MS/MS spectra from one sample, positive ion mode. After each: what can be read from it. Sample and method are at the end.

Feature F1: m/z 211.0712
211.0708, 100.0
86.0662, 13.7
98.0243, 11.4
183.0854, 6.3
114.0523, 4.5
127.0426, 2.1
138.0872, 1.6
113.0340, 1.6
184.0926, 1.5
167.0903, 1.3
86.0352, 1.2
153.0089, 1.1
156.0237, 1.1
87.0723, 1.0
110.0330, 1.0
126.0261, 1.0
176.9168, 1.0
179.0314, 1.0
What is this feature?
Fragments with one fitting formula: 98.0243 C4H4NO2+. Retention time: 313 s.

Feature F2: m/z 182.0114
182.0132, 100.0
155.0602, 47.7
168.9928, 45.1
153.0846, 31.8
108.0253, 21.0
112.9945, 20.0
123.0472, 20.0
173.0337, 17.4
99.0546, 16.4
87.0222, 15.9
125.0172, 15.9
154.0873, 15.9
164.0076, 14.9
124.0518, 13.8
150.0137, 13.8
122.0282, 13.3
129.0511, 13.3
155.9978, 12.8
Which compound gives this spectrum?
Unknown. Retention time: 281 s.

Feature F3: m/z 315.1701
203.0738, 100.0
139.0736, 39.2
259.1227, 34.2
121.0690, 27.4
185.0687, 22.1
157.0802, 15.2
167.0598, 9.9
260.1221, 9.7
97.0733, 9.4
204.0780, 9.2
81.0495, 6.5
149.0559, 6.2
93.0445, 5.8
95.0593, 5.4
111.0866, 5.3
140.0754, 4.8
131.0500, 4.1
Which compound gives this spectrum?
Ranked ion formulas (unconfirmed): C18H23N2O3+ 0.50. Top candidate: [M+H]+ of C18H22N2O3. Under C18H23N2O3+: assigned ions: 185.0687 C11H9N2O+, 167.0598 C11H7N2+, 139.0736 C8H11O2+, 93.0445 C5H5N2+. Retention time: 380 s.

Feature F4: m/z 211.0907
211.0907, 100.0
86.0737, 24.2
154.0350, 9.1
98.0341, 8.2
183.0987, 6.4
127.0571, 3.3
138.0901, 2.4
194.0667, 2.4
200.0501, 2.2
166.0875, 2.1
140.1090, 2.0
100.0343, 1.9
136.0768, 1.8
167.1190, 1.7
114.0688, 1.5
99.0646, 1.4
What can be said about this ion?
Fragments with one fitting formula: 99.0646 C3H7N4+. Retention time: 391 s.

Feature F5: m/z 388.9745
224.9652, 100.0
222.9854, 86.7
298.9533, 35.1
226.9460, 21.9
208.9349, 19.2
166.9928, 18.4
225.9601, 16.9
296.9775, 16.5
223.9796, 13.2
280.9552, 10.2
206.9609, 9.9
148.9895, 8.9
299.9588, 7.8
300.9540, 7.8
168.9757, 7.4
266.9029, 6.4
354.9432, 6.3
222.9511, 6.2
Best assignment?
Likely inorganic or metal-containing ion. Estimated probability 0.80. Retention time: 305 s.

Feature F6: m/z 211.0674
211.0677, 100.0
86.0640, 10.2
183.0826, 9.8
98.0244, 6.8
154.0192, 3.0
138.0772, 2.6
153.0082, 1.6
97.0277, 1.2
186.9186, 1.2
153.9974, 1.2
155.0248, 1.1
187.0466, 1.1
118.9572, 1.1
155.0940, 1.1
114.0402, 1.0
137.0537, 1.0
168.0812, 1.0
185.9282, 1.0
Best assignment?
Fragments with one fitting formula: 98.0244 C4H4NO2+. Retention time: 298 s.

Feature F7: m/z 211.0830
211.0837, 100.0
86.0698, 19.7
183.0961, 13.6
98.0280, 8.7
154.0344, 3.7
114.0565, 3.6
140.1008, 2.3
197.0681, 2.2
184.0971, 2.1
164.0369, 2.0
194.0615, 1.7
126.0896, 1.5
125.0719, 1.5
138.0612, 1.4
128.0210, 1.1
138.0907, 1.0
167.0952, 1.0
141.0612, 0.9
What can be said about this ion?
Fragments with one fitting formula: 125.0719 C6H9N2O+, 86.0698 C3H8N3+. Retention time: 360 s.

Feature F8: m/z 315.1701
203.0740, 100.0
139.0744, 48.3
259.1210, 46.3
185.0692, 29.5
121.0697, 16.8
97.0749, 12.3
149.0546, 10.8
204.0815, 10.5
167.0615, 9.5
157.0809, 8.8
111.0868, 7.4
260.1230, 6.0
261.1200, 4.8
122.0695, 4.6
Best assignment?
Ranked ion formulas (unconfirmed): C18H23N2O3+ 0.62. Top candidate: [M+H]+ of C18H22N2O3. Under C18H23N2O3+: fragments: 185.0692 C11H9N2O+, 139.0744 C8H11O2+. Retention time: 380 s.

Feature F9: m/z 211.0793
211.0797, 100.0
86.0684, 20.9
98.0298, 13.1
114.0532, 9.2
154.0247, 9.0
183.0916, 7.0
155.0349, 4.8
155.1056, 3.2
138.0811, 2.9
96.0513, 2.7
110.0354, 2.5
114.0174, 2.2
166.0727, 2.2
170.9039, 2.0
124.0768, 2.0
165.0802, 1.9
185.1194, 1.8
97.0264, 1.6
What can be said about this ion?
Fragments with one fitting formula: 114.0174 C4H4NO3+. Retention time: 347 s.

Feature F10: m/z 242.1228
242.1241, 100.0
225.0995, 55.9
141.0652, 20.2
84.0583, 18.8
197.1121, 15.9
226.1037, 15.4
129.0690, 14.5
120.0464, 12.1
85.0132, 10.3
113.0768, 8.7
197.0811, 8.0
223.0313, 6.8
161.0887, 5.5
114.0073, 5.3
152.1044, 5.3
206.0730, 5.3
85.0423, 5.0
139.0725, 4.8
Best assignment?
No confident match or formula. Retention time: 382 s.

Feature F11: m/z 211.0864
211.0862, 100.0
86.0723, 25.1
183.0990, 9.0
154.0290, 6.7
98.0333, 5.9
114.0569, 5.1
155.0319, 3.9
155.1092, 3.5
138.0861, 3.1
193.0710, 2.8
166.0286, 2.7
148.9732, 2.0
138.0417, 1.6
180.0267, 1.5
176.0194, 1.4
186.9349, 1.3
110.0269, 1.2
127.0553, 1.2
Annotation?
Mass differences fit C2H7N to 166.0286. Retention time: 372 s.

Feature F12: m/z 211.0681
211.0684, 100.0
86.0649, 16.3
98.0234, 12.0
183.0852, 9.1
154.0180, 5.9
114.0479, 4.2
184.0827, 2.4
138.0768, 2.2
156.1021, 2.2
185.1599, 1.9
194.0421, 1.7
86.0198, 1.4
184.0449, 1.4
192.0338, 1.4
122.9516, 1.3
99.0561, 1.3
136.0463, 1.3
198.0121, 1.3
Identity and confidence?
Mass differences fit NH3 to 194.0421. Fragments with one fitting formula: 99.0561 C4H7N2O+. Retention time: 300 s.

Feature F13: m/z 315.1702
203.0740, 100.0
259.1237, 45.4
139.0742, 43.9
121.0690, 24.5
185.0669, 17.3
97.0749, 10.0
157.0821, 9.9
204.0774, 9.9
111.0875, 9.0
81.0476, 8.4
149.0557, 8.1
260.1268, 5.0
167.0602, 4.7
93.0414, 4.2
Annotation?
Ranked ion formulas (unconfirmed): C18H23N2O3+ 0.47. Retention time: 379 s.

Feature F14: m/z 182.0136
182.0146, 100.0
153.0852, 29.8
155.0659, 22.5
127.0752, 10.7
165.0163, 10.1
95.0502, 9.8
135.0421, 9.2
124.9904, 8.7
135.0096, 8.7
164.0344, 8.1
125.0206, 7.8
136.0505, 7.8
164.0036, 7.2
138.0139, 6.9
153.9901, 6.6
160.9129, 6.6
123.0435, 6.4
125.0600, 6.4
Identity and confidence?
Mass differences fit H2O to 164.0036. Retention time: 293 s.

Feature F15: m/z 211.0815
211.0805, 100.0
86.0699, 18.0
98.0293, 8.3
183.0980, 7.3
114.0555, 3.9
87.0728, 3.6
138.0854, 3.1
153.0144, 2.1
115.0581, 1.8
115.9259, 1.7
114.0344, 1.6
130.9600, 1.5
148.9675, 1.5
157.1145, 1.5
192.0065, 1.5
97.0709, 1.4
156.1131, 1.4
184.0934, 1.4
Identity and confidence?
Fragments with one fitting formula: 114.0555 C5H8NO2+. Retention time: 354 s.

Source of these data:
Organism listed for the study: Escherichia coli
MS platform: maXis 4G
Extract: solid-phase extraction, methanol eluate
Material: culture supernatant
Medium: tryptic soy broth
Dataset: AMG Bloom Attack
MassIVE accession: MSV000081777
